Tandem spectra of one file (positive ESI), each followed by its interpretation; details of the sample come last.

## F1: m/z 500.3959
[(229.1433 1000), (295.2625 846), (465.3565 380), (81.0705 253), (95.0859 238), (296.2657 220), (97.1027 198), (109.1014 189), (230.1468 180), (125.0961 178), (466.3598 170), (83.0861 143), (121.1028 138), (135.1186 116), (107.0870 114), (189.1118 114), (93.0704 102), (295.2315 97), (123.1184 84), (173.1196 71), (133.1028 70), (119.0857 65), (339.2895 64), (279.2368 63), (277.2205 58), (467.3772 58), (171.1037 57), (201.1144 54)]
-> Tentative composition C28H54NO6+. Retention 5.9 min.
Assigned peaks: 81.0705 C6H9+; 83.0861 C6H11+; 93.0704 C7H9+; 95.0859 C7H11+; 109.1014 C8H13+; 119.0857 C9H11+; 189.1118 C9H17O4+; 229.1433 C12H21O4+; 295.2625 C19H35O2+; 339.2895 C21H39O3+; 465.3565 C28H49O5+

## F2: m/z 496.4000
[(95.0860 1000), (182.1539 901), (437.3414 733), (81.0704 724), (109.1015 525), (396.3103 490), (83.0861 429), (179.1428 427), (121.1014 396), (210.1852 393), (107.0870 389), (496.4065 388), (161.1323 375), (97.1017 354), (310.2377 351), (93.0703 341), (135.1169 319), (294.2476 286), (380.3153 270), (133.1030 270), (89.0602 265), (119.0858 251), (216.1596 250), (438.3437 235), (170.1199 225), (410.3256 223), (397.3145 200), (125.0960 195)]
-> Tentative composition C29H54NO5+. Retention 5.9 min.
Assigned peaks: 81.0704 C6H9+; 83.0861 C6H11+; 93.0703 C7H9+; 95.0860 C7H11+; 97.1017 C7H13+; 109.1015 C8H13+; 119.0858 C9H11+; 161.1323 C12H17+; 179.1428 C12H19O+; 182.1539 C11H20NO+; 210.1852 C13H24NO+; 216.1596 C11H22NO3+; 310.2377 C18H32NO3+; 380.3153 C23H42NO3+; 396.3103 C23H42NO4+; 410.3256 C24H44NO4+; 496.4065 precursor

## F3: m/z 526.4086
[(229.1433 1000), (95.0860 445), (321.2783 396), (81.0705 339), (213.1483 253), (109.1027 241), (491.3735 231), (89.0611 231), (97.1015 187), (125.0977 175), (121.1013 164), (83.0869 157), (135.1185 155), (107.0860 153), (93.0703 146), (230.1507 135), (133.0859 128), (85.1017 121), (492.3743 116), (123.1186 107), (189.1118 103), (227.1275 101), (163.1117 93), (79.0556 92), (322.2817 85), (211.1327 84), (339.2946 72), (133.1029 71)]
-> Neutral losses: H2O + NH3 to 491.3735. Fragments with one fitting formula: 107.0860 C8H11+, 97.1015 C7H13+, 95.0860 C7H11+, 93.0703 C7H9+, 85.1017 C6H13+, 81.0705 C6H9+. Candidate ion formulas, none certain: C30H56NO6+, score 0.27. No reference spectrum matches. Retention 5.9 min.

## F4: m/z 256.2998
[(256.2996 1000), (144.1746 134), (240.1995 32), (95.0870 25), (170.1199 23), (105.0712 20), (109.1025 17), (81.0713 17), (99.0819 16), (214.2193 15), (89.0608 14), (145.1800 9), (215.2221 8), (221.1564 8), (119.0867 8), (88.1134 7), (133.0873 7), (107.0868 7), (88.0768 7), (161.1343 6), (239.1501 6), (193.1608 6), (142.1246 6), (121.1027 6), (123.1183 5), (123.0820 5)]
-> Tentative composition C17H38N+. Retention 5.9 min.

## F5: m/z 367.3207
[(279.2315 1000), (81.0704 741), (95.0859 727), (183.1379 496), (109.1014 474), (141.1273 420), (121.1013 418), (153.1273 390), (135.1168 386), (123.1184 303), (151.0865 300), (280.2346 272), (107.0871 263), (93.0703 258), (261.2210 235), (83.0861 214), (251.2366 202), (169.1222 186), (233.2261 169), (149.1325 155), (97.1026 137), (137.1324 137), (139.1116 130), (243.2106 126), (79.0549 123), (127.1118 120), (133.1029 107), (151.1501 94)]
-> Likely formula C23H42O3 ([M+H]+, ion C23H43O3+). Retention 5.9 min.
Assigned peaks: 79.0549 C6H7+; 81.0704 C6H9+; 83.0861 C6H11+; 93.0703 C7H9+; 95.0859 C7H11+; 109.1014 C8H13+; 127.1118 C8H15O+; 137.1324 C10H17+; 139.1116 C9H15O+; 141.1273 C9H17O+; 149.1325 C11H17+; 153.1273 C10H17O+; 169.1222 C10H17O2+; 183.1379 C11H19O2+; 233.2261 C17H29+; 251.2366 C17H31O+; 279.2315 C18H31O2+

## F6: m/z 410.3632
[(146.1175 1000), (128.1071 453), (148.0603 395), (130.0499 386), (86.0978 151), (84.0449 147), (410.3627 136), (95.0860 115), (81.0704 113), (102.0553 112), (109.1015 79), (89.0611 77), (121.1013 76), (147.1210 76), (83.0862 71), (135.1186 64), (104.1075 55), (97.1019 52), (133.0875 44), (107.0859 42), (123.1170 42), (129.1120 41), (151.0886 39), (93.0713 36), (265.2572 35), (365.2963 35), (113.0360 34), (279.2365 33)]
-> Fragments with one fitting formula: 130.0499 C5H8NO3+, 128.1071 C7H14NO+, 109.1015 C8H13+, 104.1075 C5H14NO+, 102.0553 C4H8NO2+, 97.1019 C7H13+, 95.0860 C7H11+, 84.0449 C4H6NO+, 83.0862 C6H11+, 81.0704 C6H9+. No confident formula. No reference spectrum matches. Retention 5.9 min.

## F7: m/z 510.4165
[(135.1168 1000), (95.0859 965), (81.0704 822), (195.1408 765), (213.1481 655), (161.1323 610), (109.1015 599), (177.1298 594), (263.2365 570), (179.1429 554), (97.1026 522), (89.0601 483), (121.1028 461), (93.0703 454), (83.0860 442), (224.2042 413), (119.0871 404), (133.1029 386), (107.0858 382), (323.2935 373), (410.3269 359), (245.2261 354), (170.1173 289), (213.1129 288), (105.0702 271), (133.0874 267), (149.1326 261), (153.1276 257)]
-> Fragments with one fitting formula: 161.1323 C12H17+, 153.1276 C10H17O+, 149.1326 C11H17+, 109.1015 C8H13+, 107.0858 C8H11+, 105.0702 C8H9+, 95.0859 C7H11+, 93.0703 C7H9+, 89.0601 C4H9O2+, 83.0860 C6H11+, 81.0704 C6H9+. Often a marker: 89.0601 (polyethylene glycol unit); isomers are possible. No confident formula. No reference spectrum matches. Retention 5.9 min.

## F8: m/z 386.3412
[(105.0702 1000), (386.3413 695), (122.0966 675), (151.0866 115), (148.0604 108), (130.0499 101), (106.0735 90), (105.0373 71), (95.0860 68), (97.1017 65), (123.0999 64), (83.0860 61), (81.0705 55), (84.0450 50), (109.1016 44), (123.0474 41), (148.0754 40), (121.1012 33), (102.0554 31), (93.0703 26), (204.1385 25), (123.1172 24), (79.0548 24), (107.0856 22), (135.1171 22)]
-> Tentatively the lipid FA 18:1 amide of phenethylamine (C26H43NO, [M+H]+). Retention 5.9 min.
Assigned peaks: 81.0705 C6H9+; 83.0860 C6H11+; 84.0450 C4H6NO+; 95.0860 C7H11+; 97.1017 C7H13+; 105.0702 C8H9+; 109.1016 C8H13+; 122.0966 C8H12N+; 386.3413 precursor

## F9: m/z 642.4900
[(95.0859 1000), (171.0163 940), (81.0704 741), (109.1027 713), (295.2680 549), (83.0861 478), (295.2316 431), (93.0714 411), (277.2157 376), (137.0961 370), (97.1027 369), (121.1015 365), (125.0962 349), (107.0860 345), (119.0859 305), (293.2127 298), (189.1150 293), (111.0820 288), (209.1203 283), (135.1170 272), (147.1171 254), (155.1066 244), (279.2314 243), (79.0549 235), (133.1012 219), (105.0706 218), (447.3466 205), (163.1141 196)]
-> Tentative composition C36H68NO8+. Retention 6.0 min.
Assigned peaks: 79.0549 C6H7+; 81.0704 C6H9+; 83.0861 C6H11+; 95.0859 C7H11+; 105.0706 C8H9+; 107.0860 C8H11+; 119.0859 C9H11+; 137.0961 C9H13O+; 147.1171 C11H15+; 155.1066 C9H15O2+; 171.0163 C6H5NO5+•; 189.1150 C12H15NO+•; 209.1203 C15H15N+•; 277.2157 C18H29O2+; 279.2314 C18H31O2+; 293.2127 C18H29O3+

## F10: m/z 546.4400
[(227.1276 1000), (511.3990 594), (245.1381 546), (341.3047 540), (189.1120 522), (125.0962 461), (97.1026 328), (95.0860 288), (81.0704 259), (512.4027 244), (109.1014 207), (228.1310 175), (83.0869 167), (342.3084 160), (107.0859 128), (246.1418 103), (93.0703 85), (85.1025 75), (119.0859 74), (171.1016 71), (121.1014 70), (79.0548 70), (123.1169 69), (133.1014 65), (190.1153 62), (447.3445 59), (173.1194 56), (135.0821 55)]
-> Fragments with one fitting formula: 123.1169 C9H15+, 119.0859 C9H11+, 109.1014 C8H13+, 107.0859 C8H11+, 95.0860 C7H11+, 93.0703 C7H9+, 81.0704 C6H9+, 79.0548 C6H7+. No confident formula. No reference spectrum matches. Retention 6.0 min.

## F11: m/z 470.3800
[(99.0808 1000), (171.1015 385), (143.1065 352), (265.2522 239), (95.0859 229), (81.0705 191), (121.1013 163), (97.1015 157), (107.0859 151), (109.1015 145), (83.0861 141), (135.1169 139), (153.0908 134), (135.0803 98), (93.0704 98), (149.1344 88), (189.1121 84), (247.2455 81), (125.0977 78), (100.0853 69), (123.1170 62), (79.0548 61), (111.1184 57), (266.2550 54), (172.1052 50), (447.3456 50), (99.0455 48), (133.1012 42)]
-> Fragments with one fitting formula: 123.1170 C9H15+, 109.1015 C8H13+, 107.0859 C8H11+, 99.0808 C6H11O+, 97.1015 C7H13+, 95.0859 C7H11+, 93.0704 C7H9+, 83.0861 C6H11+, 81.0705 C6H9+, 79.0548 C6H7+. No confident formula. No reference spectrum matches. Retention 6.0 min.

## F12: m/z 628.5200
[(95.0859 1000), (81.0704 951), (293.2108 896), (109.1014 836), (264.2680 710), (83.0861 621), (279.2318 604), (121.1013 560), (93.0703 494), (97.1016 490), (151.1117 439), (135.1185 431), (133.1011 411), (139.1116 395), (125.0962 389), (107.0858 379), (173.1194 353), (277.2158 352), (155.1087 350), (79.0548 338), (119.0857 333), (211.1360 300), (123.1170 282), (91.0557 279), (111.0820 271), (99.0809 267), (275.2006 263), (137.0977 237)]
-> Fragments with one fitting formula: 151.1117 C10H15O+, 123.1170 C9H15+, 119.0857 C9H11+, 109.1014 C8H13+, 107.0858 C8H11+, 99.0809 C6H11O+, 97.1016 C7H13+, 95.0859 C7H11+, 93.0703 C7H9+, 83.0861 C6H11+, 81.0704 C6H9+, 79.0548 C6H7+. No confident formula. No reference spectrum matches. Retention 6.0 min.

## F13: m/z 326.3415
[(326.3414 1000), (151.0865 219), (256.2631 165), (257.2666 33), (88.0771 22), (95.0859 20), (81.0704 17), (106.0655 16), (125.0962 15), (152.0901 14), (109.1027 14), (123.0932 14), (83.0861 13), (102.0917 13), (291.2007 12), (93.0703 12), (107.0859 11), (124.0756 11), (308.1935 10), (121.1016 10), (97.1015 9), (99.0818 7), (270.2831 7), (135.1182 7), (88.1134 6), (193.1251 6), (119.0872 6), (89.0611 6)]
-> The ion is C21H44NO+. A better scan would help confirm this. Retention 6.0 min.

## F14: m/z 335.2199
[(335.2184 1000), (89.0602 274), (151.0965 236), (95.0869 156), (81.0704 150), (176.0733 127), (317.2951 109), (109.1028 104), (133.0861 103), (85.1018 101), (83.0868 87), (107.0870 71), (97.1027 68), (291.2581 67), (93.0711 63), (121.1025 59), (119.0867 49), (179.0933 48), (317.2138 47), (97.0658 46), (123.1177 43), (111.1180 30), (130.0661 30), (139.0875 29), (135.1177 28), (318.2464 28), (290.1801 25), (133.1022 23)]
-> Fragments with one fitting formula: 123.1177 C9H15+, 89.0602 C4H9O2+, 85.1018 C6H13+, 81.0704 C6H9+. Often a marker: 89.0602 (polyethylene glycol unit); isomers are possible. No confident formula. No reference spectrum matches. Retention 6.0 min.

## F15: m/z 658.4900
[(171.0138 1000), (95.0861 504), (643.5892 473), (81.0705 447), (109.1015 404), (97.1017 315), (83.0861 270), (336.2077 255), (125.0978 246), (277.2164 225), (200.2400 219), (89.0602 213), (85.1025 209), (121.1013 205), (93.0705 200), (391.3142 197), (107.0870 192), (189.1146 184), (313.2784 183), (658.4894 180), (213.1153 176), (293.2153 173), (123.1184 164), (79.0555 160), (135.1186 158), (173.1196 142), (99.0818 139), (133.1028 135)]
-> Tentative composition C36H68NO9+. Retention 6.0 min.
Assigned peaks: 81.0705 C6H9+; 83.0861 C6H11+; 93.0705 C7H9+; 95.0861 C7H11+; 97.1017 C7H13+; 109.1015 C8H13+; 171.0138 C3H7O8+; 173.1196 C12H15N+•; 189.1146 C12H15NO+•; 213.1153 C14H15NO+•; 277.2164 C18H29O2+; 293.2153 C21H27N+•; 336.2077 C23H28O2+•; 658.4894 precursor

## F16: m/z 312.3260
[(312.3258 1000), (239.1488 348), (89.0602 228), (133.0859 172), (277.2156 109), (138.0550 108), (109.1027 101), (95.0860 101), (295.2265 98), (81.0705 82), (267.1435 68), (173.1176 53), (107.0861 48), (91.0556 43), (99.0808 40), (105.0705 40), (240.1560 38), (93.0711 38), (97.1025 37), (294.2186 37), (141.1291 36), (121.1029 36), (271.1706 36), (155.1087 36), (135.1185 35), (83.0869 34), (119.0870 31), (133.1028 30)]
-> Tentative composition C20H42NO+. A better scan would help confirm this. Retention 6.0 min.

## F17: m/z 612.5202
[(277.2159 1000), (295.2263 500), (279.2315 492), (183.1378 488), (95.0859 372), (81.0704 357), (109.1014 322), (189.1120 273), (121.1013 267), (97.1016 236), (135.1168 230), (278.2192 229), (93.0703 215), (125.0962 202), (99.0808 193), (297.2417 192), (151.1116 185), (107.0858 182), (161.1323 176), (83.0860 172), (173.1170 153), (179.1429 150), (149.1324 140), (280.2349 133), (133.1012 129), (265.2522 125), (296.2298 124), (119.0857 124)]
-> Likely formula C36H66O6 ([M+NH4]+, ion C36H70NO6+). A better scan would help confirm this. Retention 6.0 min.
Assigned peaks: 81.0704 C6H9+; 83.0860 C6H11+; 93.0703 C7H9+; 95.0859 C7H11+; 97.1016 C7H13+; 99.0808 C6H11O+; 107.0858 C8H11+; 109.1014 C8H13+; 119.0857 C9H11+; 149.1324 C11H17+; 151.1116 C10H15O+; 161.1323 C12H17+; 173.1170 C9H17O3+; 179.1429 C12H19O+; 183.1378 C11H19O2+; 189.1120 C9H17O4+; 265.2522 C18H33O+; 277.2159 C18H29O2+; 279.2315 C18H31O2+; 295.2263 C18H31O3+; 297.2417 C18H33O3+

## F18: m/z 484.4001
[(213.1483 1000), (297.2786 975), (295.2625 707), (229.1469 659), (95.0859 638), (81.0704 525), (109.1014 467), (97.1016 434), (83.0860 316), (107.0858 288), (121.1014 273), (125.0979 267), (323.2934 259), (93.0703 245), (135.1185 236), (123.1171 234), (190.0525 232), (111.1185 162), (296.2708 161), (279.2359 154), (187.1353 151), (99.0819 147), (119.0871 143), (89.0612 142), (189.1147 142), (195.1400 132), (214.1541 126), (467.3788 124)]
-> Tentative composition C28H54NO5+. Retention 6.0 min.
Assigned peaks: 81.0704 C6H9+; 83.0860 C6H11+; 93.0703 C7H9+; 95.0859 C7H11+; 97.1016 C7H13+; 107.0858 C8H11+; 109.1014 C8H13+; 123.1171 C9H15+; 187.1353 C13H17N+•; 189.1147 C12H15NO+•; 213.1483 C12H21O3+; 229.1469 C15H19NO+•; 295.2625 C19H35O2+; 297.2786 C19H37O2+

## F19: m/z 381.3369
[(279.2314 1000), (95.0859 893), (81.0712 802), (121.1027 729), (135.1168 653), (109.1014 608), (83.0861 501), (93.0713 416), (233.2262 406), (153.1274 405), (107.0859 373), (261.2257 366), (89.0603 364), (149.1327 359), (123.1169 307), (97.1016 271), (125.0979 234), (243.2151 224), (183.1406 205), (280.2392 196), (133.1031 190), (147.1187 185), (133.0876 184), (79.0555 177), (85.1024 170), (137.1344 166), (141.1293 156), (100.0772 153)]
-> Tentative composition C24H45O3+. The call may need more than this one scan. Retention 6.0 min.
Assigned peaks: 83.0861 C6H11+; 95.0859 C7H11+; 97.1016 C7H13+; 107.0859 C8H11+; 109.1014 C8H13+; 123.1169 C9H15+; 149.1327 C11H17+; 153.1274 C10H17O+; 233.2262 C17H29+; 279.2314 C18H31O2+

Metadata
Study organism: Homo sapiens
MS platform: Q Exactive
Preparation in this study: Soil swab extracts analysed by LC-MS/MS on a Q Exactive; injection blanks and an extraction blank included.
Sample metadata: material: soil beneath corpse left hip; setting: pine forest; health: post rupture; time: 18 days since placement; treatment: corpse decomposition
Data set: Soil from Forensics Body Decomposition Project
Tags: Corpse, Swab, Decomposition
Repository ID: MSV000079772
